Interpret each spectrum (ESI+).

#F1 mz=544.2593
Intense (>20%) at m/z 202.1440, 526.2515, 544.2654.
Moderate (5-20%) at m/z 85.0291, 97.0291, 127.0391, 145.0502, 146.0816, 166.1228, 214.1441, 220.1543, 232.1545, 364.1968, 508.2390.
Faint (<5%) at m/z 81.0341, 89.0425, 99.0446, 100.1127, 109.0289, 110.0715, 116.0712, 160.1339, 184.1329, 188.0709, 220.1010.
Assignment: Ion C22H42NO14+, likely [M+H]+ of C22H41NO14; structure open. Estimated probability 0.76. Retention 2.0 min.
Annotated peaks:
- 85.0291 C4H5O2+
- 97.0291 C5H5O2+
- 127.0391 C6H7O3+
- 145.0502 C6H9O4+
- 146.0816 C6H12NO3+
- 166.1228 C10H16NO+
- 184.1329 C10H18NO2+
- 188.0709 C11H10NO2+
- 202.1440 C10H20NO3+
- 214.1441 C11H20NO3+
- 220.1543 C10H22NO4+
- 232.1545 C11H22NO4+
- 364.1968 C16H30NO8+
- 508.2390 C22H38NO12+ (2 H2O lost)
- 526.2515 C22H40NO13+ (H2O lost)
- 544.2654 precursor

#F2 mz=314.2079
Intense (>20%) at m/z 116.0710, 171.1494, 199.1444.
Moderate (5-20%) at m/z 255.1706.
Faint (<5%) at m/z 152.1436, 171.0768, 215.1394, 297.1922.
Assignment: [M+H]+ of C15H27N3O4; a weak lead is Val-Val-Pro, CC(C)C(N)C(=O)NC(C(=O)N1CCCC1C(=O)O)C(C)C or something close to it. Likely class: Carboxylic acids and derivatives. Estimated probability 0.68. Retention 2.4 min.
Annotated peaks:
- 116.0710 C5H10NO2+
- 152.1436 C10H18N+
- 171.1494 C9H19N2O+
- 199.1444 C10H19N2O2+
- 255.1706 C13H23N2O3+ (C2H5NO lost)
Chance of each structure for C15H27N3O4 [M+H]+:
- Val-Val-Pro, CC(C)C(N)C(=O)NC(C(=O)N1CCCC1C(=O)O)C(C)C, p=0.68
- not listed, p=0.32

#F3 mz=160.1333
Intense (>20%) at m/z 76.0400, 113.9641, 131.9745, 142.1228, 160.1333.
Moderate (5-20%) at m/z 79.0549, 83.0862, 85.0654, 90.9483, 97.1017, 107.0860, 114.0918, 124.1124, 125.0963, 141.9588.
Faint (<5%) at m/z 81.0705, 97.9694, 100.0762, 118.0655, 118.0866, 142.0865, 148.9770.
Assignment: Ion formula C8H18NO2+; adduct and structure open. Retention 1.8 min.

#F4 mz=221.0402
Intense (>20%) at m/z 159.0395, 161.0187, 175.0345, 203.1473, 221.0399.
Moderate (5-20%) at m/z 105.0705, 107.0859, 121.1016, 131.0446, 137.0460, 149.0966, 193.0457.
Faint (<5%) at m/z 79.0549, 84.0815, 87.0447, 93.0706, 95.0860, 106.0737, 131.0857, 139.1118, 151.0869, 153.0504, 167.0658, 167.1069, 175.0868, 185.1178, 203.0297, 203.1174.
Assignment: Neutral losses: CO to 193.0457, CH2O2 to 175.0345, C2H4O2 to 161.0187. Small ions: 105.0705 C8H9+. Candidate ion formulas, none certain: C8H14O3PS+ 0.11. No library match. Retention 2.3 min.

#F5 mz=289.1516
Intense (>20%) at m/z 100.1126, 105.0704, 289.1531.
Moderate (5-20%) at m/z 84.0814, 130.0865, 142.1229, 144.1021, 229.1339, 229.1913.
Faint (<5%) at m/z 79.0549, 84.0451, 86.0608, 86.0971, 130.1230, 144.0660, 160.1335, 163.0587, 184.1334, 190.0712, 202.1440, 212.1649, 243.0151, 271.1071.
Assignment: Small ions: 130.0865 C6H12NO2+, 105.0704 C8H9+, 100.1126 C6H14N+, 84.0814 C5H10N+. Commonly read as 84.0814 (lysine or pipecolate immonium), though other structures fit. No formula scored well. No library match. Retention 2.2 min.

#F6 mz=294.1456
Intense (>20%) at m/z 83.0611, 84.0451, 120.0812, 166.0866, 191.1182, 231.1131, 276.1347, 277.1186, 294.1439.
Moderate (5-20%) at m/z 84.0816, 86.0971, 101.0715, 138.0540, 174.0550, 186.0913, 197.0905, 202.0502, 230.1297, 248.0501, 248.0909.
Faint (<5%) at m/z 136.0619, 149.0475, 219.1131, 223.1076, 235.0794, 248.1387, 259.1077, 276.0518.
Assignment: [M+H]+ of C14H19N3O4; a weak lead is Gln-Phe, NC(=O)CCC(N)C(=O)NC(Cc1ccccc1)C(=O)O or something close to it. Likely class: Carboxylic acids and derivatives. Estimated probability 0.67. Retention 2.0 min.
Annotated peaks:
- 83.0611 C4H7N2+
- 84.0451 C4H6NO+
- 84.0816 C5H10N+
- 86.0971 C5H12N+
- 101.0715 C4H9N2O+
- 120.0812 C8H10N+
- 166.0866 C9H12NO2+
- 174.0550 C10H8NO2+
- 186.0913 C12H12NO+
- 191.1182 C11H15N2O+
- 202.0502 C11H8NO3+ (C3H12N2O lost)
- 223.1076 C11H15N2O3+ (C3H5NO lost)
- 230.1297 C13H16N3O+ (CH2O2 + H2O lost)
- 231.1131 C13H15N2O2+ (CH5NO2 lost)
- 276.1347 C14H18N3O3+ (H2O lost)
- 277.1186 C14H17N2O4+ (NH3 lost)
- 294.1439 precursor
Chance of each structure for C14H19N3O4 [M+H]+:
- Gln-Phe, NC(=O)CCC(N)C(=O)NC(Cc1ccccc1)C(=O)O, p=0.67
- not listed, p=0.33

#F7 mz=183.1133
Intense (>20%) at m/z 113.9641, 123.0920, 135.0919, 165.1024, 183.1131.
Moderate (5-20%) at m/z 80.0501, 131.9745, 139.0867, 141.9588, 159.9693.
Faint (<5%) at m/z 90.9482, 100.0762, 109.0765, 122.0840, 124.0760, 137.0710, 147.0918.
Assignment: Ion formula C9H15N2O2+; adduct and structure open. This scan alone may not settle the call. Estimated probability 0.93. Retention 2.1 min.
Annotated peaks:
- 80.0501 C5H6N+
- 123.0920 C7H11N2+ (C2H4O2 lost)
- 124.0760 C7H10NO+ (C2H5NO lost)
- 135.0919 C8H11N2+ (CH4O2 lost)
- 137.0710 C7H9N2O+ (C2H6O lost)
- 139.0867 C7H11N2O+ (C2H4O lost)
- 147.0918 C9H11N2+ (2 H2O lost)
- 165.1024 C9H13N2O+ (H2O lost)
- 183.1131 precursor

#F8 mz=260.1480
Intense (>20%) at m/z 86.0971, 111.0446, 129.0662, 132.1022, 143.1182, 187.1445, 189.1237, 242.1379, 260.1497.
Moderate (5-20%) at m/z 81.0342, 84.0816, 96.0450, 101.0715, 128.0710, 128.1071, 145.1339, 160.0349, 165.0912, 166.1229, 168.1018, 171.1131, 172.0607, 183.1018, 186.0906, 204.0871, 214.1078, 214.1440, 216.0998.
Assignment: Best ion formula, uncertain: C12H22NO5+. Estimated probability 0.79. Retention 1.9 min.
Annotated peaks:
- 81.0342 C5H5O+
- 84.0816 C5H10N+
- 86.0971 C5H12N+
- 96.0450 C5H6NO+
- 111.0446 C6H7O2+
- 128.0710 C6H10NO2+
- 128.1071 C7H14NO+
- 132.1022 C6H14NO2+
- 165.0912 C10H13O2+ (C2H9NO3 lost)
- 166.1229 C10H16NO+ (C2H6O4 lost)
- 168.1018 C9H14NO2+ (C3H8O3 lost)
- 172.0607 C7H10NO4+ (C5H12O lost)
- 183.1018 C10H15O3+ (C2H7NO2 lost)
- 204.0871 C8H14NO5+ (C4H8 lost)
- 214.1078 C10H16NO4+ (C2H6O lost)
- 214.1440 C11H20NO3+ (CH2O2 lost)
- 260.1497 precursor

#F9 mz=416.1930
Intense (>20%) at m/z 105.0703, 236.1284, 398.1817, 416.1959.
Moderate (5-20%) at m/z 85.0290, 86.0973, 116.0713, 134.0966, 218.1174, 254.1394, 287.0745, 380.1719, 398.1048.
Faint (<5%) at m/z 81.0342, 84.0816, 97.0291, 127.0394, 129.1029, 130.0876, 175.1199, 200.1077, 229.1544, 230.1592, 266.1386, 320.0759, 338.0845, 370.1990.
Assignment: Best ion formula, uncertain: C19H30NO9+. Estimated probability 0.71. Retention 1.6 min.
Annotated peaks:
- 84.0816 C5H10N+
- 85.0290 C4H5O2+
- 86.0973 C5H12N+
- 105.0703 C8H9+
- 116.0713 C5H10NO2+
- 134.0966 C9H12N+
- 218.1174 C13H16NO2+
- 236.1284 C13H18NO3+
- 254.1394 C13H20NO4+
- 380.1719 C19H26NO7+ (2 H2O lost)
- 398.1817 C19H28NO8+ (H2O lost)
- 416.1959 precursor

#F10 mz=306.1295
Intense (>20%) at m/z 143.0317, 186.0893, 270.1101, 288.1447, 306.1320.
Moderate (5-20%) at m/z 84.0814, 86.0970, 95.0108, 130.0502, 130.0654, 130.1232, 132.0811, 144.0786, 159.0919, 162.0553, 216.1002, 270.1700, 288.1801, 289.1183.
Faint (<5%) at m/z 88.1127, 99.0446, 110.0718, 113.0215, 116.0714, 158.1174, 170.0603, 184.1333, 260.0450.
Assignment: [M+Na]+ of C14H21NO5; a weak lead is 3,4,5,6-tetrahydroxy-2-(2-phenylethylamino)hexanal, O=CC(NCCc1ccccc1)C(O)C(O)C(O)CO or something close to it. Estimated probability 0.51. Retention 1.7 min.
Annotated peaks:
- 84.0814 C5H10N+
- 86.0970 C5H12N+
- 95.0108 C3H4NaO2+
- 99.0446 C5H7O2+
- 113.0215 C3H6NaO3+
- 130.0502 C5H8NO3+
- 130.0654 C9H8N+
- 130.1232 C7H16NO+
- 132.0811 C9H10N+
- 143.0317 C4H8NaO4+
- 144.0786 C8H11NNa+
- 158.1174 C8H16NO2+
- 162.0553 C9H8NO2+
- 170.0603 C11H8NO+
- 186.0893 C10H13NNaO+
- 216.1002 C11H15NNaO2+ (C3H6O3 lost)
- 306.1320 precursor
Chance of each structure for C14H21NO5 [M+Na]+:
- 3,4,5,6-tetrahydroxy-2-(2-phenylethylamino)hexanal, O=CC(NCCc1ccccc1)C(O)C(O)C(O)CO, p=0.27
- not listed, p=0.73

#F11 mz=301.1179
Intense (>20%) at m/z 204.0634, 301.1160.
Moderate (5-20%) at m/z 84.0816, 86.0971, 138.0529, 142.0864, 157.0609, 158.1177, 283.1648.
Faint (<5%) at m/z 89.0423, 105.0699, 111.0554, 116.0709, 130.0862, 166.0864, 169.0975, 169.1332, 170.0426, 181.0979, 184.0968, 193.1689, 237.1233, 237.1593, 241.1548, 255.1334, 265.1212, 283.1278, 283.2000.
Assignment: Ion C14H18N2NaO4+, likely [M+Na]+ of C14H18N2O4; structure open. Likely class: Carboxylic acids and derivatives. Estimated probability 0.79. Retention 1.9 min.
Annotated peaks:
- 84.0816 C5H10N+
- 86.0971 C5H12N+
- 111.0554 C5H7N2O+
- 116.0709 C5H10NO2+
- 130.0862 C6H12NO2+
- 138.0529 C5H9NNaO2+
- 142.0864 C7H12NO2+
- 157.0609 C6H9N2O3+
- 158.1177 C8H16NO2+
- 169.0975 C8H13N2O2+
- 170.0426 C5H9NNaO4+
- 184.0968 C9H14NO3+
- 204.0634 C9H11NNaO3+ (C5H7NO lost)
- 301.1160 precursor
Chance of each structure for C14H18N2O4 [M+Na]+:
- prolyltyrosine, O=C(O)C(Cc1ccc(O)cc1)NC(=O)C1CCCN1, p=0.33
- tyrosyl-proline, NC(Cc1ccc(O)cc1)C(=O)N1CCCC1C(=O)O, p=0.03
- not listed, p=0.64

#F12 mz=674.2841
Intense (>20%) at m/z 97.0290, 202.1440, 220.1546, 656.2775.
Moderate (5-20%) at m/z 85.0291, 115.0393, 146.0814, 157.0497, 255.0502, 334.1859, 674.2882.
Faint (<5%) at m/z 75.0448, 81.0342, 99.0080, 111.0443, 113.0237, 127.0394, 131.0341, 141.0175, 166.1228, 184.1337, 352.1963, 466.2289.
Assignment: Small ions: 146.0814 C6H12NO3+, 115.0393 C5H7O3+, 97.0290 C5H5O2+, 85.0291 C4H5O2+. Candidate ion formulas, none certain: C27H48NO18+ 0.18. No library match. Retention 2.0 min.

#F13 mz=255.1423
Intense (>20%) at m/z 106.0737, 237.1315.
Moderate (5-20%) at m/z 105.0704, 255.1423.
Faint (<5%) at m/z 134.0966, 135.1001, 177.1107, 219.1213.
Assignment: Best ion formula, uncertain: C13H20NO4+. What was isolated is the M+1 isotope of that ion. Retention 1.8 min.

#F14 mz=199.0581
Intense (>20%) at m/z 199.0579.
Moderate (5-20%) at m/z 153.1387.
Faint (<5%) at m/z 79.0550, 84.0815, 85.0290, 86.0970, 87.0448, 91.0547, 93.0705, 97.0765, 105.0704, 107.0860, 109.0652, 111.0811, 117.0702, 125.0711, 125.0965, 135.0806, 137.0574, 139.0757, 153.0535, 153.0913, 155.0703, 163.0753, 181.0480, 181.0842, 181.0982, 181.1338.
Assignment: Neutral losses: H2O to 181.0480, CH2O2 to 153.0535. Small ions: 87.0448 C4H7O2+, 85.0290 C4H5O2+. No formula scored well. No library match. Retention 2.3 min.

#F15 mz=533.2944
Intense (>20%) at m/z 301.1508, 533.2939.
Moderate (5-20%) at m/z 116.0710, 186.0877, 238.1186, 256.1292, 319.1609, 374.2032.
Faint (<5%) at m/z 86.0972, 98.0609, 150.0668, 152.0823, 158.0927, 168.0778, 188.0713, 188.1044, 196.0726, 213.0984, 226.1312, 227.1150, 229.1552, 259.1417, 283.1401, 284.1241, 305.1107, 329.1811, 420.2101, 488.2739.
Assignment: Small ions: 158.0927 C6H12N3O2+, 116.0710 C5H10NO2+. No formula scored well. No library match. Retention 2.1 min.

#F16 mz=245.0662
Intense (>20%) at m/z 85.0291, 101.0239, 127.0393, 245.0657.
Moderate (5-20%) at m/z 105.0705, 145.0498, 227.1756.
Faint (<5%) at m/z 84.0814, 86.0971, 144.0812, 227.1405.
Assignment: Best ion formula, uncertain: C10H13O7+. Estimated probability 0.51. Retention 2.4 min.
Annotated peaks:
- 85.0291 C4H5O2+
- 101.0239 C4H5O3+
- 105.0705 C8H9+
- 127.0393 C6H7O3+
- 145.0498 C6H9O4+
- 245.0657 precursor
Chance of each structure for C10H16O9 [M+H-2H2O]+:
- O=C(O)CCC(=O)OCC1OC(O)C(O)C(O)C1O, p=0.26
- O=C(O)CCC(=O)OC1C(O)C(O)OC(CO)C1O, p=0.06
- O=C(O)CCC(=O)OC1C(O)OC(CO)C(O)C1O, p=0.04
- not listed, p=0.64

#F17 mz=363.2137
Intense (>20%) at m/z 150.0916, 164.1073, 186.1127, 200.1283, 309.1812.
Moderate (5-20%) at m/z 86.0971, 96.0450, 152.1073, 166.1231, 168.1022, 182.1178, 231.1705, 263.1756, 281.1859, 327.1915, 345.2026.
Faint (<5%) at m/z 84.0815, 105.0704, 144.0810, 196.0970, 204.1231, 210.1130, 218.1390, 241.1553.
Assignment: Ion C16H31N2O7+, likely [M+H]+ of C16H30N2O7; structure open. Estimated probability 0.76. Retention 2.3 min.
Annotated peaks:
- 84.0815 C5H10N+
- 86.0971 C5H12N+
- 96.0450 C5H6NO+
- 144.0810 C10H10N+
- 150.0916 C9H12NO+
- 152.1073 C9H14NO+
- 164.1073 C10H14NO+
- 166.1231 C10H16NO+
- 168.1022 C9H14NO2+
- 182.1178 C10H16NO2+
- 186.1127 C9H16NO3+
- 200.1283 C10H18NO3+
- 231.1705 C11H23N2O3+
- 241.1553 C12H21N2O3+
- 263.1756 C15H23N2O2+
- 281.1859 C15H25N2O3+ (CH6O4 lost)
- 309.1812 C16H25N2O4+ (3 H2O lost)
- 327.1915 C16H27N2O5+ (2 H2O lost)
- 345.2026 C16H29N2O6+ (H2O lost)

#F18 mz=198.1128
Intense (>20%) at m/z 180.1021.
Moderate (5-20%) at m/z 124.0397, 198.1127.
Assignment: Ion C10H16NO3+, likely [M+H]+ of C10H15NO3; structure open. Estimated probability 0.82. Retention 2.0 min.
Annotated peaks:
- 124.0397 C6H6NO2+ (C4H10O lost)
- 180.1021 C10H14NO2+ (H2O lost)
- 198.1127 precursor
Chance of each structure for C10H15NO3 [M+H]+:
- Desglymidodrine, COc1ccc(OC)c(C(O)CN)c1, p=0.07
- 2-(butan-2-yl)-5-(hydroxymethyl)pyridine-3,4-diol, CCC(C)c1ncc(CO)c(O)c1O, p=0.04
- Dioxifedrine, CNC(C)C(O)c1ccc(O)c(O)c1, p=0.04
- not listed, p=0.85

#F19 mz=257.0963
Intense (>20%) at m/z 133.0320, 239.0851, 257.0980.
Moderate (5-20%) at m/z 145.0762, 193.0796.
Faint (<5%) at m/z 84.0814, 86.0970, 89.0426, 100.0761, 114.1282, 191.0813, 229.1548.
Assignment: Neutral losses: H2O to 239.0851, CH2O2 + H2O to 193.0796. Candidate ion formulas, none certain: C11H17N2O3S+ 0.66. The first would be C11H16N2O3S as [M+H]+. If C11H17N2O3S+: main product ions: 239.0851 C11H15N2O2S+, 193.0796 C10H13N2S+, 191.0813 C10H11N2O2+, 145.0762 C9H9N2+, 133.0320 C5H9O2S+. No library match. Retention 2.4 min.

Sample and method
Organism or sample type: Mus musculus
Acquired on: Q Exactive
Preparation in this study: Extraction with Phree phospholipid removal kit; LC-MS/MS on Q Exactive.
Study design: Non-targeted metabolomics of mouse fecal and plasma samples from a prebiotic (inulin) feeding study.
Treatment: inulin prebiotic
Material: feces
Extract: Phree phospholipid removal kit
Dataset: Plasma and Fecal Samples
